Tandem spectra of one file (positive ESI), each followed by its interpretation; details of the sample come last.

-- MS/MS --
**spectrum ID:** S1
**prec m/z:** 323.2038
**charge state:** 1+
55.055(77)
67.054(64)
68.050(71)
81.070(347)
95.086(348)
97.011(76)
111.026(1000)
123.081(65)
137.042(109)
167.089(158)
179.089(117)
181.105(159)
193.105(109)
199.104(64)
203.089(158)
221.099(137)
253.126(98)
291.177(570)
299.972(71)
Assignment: Best ion formula, uncertain: C19H31O2S+. Elutes at 7.3 min.
Peaks:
- 55.055: C4H7+
- 67.054: C5H7+
- 81.070: C6H9+
- 95.086: C7H11+
- 97.011: C5H5S+
- 111.026: C6H7S+
- 123.081: C8H11O+
- 137.042: C8H9S+
- 167.089: C10H15S+
- 179.089: C11H15S+
- 181.105: C11H17S+
- 193.105: C12H17S+
- 221.099: C13H17OS+
- 253.126: C14H21O2S+ (C5H10 lost)
- 291.177: C18H27OS+ (CH4O lost)

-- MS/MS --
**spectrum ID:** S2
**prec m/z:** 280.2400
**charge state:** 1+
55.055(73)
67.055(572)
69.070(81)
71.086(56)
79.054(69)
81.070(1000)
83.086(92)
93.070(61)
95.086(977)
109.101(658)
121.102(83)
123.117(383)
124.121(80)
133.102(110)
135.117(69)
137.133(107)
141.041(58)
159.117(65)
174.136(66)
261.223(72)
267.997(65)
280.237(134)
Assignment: Fragments with one fitting formula: 135.117 C10H15+, 133.102 C10H13+, 123.117 C9H15+, 109.101 C8H13+, 95.086 C7H11+, 93.070 C7H9+, 83.086 C6H11+, 81.070 C6H9+, 79.054 C6H7+, 69.070 C5H9+, 67.055 C5H7+, 55.055 C4H7+. Formula: undetermined. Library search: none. Elutes at 7.5 min.

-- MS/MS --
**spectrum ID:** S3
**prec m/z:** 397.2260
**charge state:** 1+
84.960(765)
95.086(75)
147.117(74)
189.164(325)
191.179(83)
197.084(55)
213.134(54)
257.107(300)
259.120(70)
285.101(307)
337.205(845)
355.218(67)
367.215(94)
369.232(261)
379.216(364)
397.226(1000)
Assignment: Precursor loses H2O to 379.216, CO to 369.232, CH2O to 367.215, C2H4O2 to 337.205. Fragments with one fitting formula: 147.117 C11H15+, 95.086 C7H11+. Formula: undetermined. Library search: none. Elutes at 7.6 min.

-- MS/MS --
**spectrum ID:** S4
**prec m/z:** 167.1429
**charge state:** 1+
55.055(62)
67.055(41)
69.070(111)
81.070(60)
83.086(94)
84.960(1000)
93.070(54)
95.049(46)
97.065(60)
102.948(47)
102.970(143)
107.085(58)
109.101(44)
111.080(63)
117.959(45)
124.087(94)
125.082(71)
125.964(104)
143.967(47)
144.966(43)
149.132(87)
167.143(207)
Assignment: The ion is C11H19O+. Some main peaks are unassigned, so the spectrum may be mixed. Elutes at 7.6 min.

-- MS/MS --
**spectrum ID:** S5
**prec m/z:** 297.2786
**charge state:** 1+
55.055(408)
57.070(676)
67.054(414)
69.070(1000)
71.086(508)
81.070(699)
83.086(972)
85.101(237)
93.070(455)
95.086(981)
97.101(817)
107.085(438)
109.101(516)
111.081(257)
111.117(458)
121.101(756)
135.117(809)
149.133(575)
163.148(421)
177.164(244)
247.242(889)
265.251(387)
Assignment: Tentatively the lipid FA 18:1 methyl ester (C19H36O2, [M+H]+). Elutes at 7.9 min.
Peaks:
- 55.055: C4H7+
- 57.070: C4H9+
- 67.054: C5H7+
- 69.070: C5H9+
- 71.086: C5H11+
- 81.070: C6H9+
- 83.086: C6H11+
- 85.101: C6H13+
- 93.070: C7H9+
- 95.086: C7H11+
- 97.101: C7H13+
- 107.085: C8H11+
- 109.101: C8H13+
- 111.081: C7H11O+
- 111.117: C8H15+
- 121.101: C9H13+
- 135.117: C10H15+
- 149.133: C11H17+
- 163.148: C12H19+
- 247.242: C18H31+ (CH6O2 lost)

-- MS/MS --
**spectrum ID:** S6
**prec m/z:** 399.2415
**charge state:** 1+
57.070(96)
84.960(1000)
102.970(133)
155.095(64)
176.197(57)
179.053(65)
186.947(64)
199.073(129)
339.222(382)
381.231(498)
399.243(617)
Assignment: Precursor loses H2O to 381.231, C2H4O2 to 339.222. Fragments with one fitting formula: 57.070 C4H9+. Formula: undetermined. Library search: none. Elutes at 8.0 min.

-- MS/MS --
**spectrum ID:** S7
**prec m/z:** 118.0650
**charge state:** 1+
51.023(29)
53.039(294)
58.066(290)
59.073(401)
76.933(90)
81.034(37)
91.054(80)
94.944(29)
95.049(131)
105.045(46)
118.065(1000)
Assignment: The ion is C8H8N+. Elutes at 8.0 min.

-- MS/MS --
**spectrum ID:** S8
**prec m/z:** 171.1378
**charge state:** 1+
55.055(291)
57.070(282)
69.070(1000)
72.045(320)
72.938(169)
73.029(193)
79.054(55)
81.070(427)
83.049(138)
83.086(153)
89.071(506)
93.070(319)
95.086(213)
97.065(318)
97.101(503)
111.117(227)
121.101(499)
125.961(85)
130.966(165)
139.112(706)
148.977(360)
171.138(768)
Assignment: Likely formula C10H18O2 ([M+H]+, ion C10H19O2+). Elutes at 8.0 min.
Peaks:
- 55.055: C4H7+
- 57.070: C4H9+
- 69.070: C5H9+
- 73.029: C3H5O2+ (C7H14 lost)
- 79.054: C6H7+ (C4H12O2 lost)
- 81.070: C6H9+ (C4H10O2 lost)
- 83.049: C5H7O+ (C5H12O lost)
- 83.086: C6H11+ (C4H8O2 lost)
- 93.070: C7H9+ (C3H10O2 lost)
- 95.086: C7H11+ (C3H8O2 lost)
- 97.065: C6H9O+ (C4H10O lost)
- 97.101: C7H13+ (C3H6O2 lost)
- 111.117: C8H15+ (C2H4O2 lost)
- 121.101: C9H13+ (CH6O2 lost)
- 139.112: C9H15O+ (CH4O lost)
- 171.138: C10H19O2+ precursor

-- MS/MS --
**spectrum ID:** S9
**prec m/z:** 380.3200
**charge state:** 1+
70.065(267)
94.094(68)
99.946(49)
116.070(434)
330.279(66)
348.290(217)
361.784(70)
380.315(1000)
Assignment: Fragments with one fitting formula: 116.070 C5H10NO2+, 70.065 C4H8N+. Possible markers: 70.065 (proline immonium). Formula: undetermined. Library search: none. Elutes at 8.0 min.

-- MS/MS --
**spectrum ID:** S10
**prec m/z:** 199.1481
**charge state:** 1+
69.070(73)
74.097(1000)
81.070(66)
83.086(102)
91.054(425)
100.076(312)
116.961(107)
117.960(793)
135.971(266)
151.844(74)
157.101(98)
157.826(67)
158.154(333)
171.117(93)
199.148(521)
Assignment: Best ion formula, uncertain: C15H19+. Some main peaks are unassigned, so the spectrum may be mixed. Elutes at 8.1 min.

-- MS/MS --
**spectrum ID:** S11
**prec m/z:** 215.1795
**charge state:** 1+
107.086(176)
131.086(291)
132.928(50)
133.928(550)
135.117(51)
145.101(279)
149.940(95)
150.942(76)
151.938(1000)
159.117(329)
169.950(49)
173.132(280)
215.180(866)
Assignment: Best ion formula, uncertain: C16H23+. This spectrum alone may not be enough to confirm it. Elutes at 8.4 min.

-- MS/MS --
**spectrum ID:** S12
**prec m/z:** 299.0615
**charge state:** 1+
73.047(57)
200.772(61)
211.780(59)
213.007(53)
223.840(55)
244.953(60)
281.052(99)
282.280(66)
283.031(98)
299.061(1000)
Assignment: Best ion formula, uncertain: C22H7N2+. May be an in-source fragment. Elutes at 8.4 min.

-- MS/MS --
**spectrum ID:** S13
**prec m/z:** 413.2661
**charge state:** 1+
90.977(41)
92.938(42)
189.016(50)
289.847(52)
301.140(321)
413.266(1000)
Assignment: Tentatively Dioctyl Phthalate, CCCCCCCCOC(=O)c1ccccc1C(=O)OCCCCCCCC or a related isomer (C24H38O4, [M+Na]+). Elutes at 9.0 min.
Peaks:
- 189.016: C8H6NaO4+
- 301.140: C16H22NaO4+
- 413.266: C24H38NaO4+ precursor
Chance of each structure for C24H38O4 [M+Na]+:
- 0.47 Dioctyl Phthalate, CCCCCCCCOC(=O)c1ccccc1C(=O)OCCCCCCCC
- 0.23 Diisooctyl phthalate, CC(C)CCCCCOC(=O)c1ccccc1C(=O)OCCCCCC(C)C
- 0.03 CCCCCCC(C)OC(=O)c1ccccc1C(=O)OC(C)CCCCCC
- 0.27 none of these

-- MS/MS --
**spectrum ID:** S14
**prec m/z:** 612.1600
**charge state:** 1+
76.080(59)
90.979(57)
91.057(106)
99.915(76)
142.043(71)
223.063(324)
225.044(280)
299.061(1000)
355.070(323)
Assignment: Reads as siloxane background ion. Elutes at 9.5 min.

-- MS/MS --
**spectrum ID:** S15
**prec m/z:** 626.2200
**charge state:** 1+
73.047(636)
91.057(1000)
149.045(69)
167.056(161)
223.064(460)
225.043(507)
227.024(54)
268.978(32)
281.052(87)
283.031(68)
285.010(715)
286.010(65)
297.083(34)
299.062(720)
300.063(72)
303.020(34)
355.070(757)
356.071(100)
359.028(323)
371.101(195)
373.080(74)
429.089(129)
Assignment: Reads as siloxane background ion. Elutes at 9.7 min.

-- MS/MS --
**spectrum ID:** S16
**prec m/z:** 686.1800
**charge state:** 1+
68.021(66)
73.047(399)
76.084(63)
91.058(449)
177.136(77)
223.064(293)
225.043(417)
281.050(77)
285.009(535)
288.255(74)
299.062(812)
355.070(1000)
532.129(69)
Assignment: Reads as siloxane background ion. Elutes at 9.8 min.

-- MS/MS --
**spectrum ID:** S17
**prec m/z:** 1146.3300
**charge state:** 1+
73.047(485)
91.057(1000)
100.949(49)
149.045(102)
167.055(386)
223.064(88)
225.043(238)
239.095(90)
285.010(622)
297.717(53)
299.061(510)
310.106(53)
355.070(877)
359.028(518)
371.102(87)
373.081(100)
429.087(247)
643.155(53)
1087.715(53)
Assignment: Reads as siloxane background ion. Elutes at 10.4 min.

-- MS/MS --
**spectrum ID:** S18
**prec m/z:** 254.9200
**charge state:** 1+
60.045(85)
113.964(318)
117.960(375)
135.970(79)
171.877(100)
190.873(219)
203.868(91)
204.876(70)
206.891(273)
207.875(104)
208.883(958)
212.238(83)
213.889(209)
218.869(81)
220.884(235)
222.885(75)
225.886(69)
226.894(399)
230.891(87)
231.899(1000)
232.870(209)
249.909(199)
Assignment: Reads as inorganic or metal-containing ion. Elutes at 11.9 min.

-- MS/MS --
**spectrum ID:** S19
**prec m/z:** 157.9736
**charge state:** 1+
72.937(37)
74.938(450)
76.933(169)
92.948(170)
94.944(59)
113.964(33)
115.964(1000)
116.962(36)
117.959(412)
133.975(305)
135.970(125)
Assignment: Reads as inorganic or metal-containing ion. Elutes at 12.0 min.

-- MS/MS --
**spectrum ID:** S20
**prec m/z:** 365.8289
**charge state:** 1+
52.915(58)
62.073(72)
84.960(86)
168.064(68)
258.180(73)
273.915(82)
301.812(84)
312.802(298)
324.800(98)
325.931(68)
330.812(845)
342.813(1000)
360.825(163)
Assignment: Reads as inorganic or metal-containing ion. Elutes at 12.0 min.

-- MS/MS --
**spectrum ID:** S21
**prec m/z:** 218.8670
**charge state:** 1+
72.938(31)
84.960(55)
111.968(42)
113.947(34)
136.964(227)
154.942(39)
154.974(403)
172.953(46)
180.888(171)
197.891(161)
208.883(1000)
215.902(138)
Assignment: Reads as inorganic or metal-containing ion. Elutes at 12.0 min.

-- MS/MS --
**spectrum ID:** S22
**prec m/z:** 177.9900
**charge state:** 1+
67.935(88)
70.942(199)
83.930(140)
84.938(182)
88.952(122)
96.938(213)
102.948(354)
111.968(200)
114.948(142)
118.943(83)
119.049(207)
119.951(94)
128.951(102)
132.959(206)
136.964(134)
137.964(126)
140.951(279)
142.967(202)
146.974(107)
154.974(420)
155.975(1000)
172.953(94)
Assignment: Reads as inorganic or metal-containing ion. Elutes at 12.1 min.

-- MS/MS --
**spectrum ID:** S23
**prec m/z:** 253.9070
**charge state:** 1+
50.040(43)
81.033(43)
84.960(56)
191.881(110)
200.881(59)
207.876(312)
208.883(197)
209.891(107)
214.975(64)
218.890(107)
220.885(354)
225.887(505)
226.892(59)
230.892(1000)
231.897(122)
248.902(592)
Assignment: Reads as inorganic or metal-containing ion. Elutes at 12.1 min.

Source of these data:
Sample origin: Mus musculus
Acquired on: Q Exactive
Study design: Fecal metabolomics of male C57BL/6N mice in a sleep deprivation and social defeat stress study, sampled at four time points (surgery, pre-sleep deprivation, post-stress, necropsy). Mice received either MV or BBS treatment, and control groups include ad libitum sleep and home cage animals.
Strain: C57BL/6N
Latitude and longitude as deposited: 42.06 N, 87.67 W
Extract: methanol-water (1:1)
Treatment: MV
Time: necropsy
Material: stool
Method: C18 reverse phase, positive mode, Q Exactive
Sleep: sleep deprivation
Study: ONR Primary - Stool
Tags: sleep, GNPS, ONR, Stool, Metabolomics
